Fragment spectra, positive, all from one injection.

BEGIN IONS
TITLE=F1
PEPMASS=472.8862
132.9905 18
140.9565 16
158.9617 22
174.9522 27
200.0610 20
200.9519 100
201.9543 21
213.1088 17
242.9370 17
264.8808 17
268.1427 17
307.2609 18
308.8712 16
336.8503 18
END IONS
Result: Likely inorganic or metal-containing ion. RT 791 s.

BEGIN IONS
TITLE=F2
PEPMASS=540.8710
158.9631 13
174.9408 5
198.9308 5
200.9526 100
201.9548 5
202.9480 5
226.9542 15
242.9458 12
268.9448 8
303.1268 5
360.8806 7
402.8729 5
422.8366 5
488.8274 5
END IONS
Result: Likely inorganic or metal-containing ion. RT 791 s.

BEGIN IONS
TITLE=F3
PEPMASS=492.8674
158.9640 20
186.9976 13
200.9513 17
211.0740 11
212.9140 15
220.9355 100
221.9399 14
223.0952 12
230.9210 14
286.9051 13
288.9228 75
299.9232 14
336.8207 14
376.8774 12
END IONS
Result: Likely inorganic or metal-containing ion. RT 792 s.

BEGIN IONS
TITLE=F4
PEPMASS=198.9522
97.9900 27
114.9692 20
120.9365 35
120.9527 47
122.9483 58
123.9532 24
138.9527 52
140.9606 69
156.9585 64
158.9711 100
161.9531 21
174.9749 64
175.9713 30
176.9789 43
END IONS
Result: Likely inorganic or metal-containing ion. RT 813 s.

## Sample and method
Organism: Porites compressa
Instrument: maXis
Material: coral
Method: maXis
Health: bleached
Dataset: Coral Workshop Data Hawaii Institute of Marine Biology
Keywords: coral
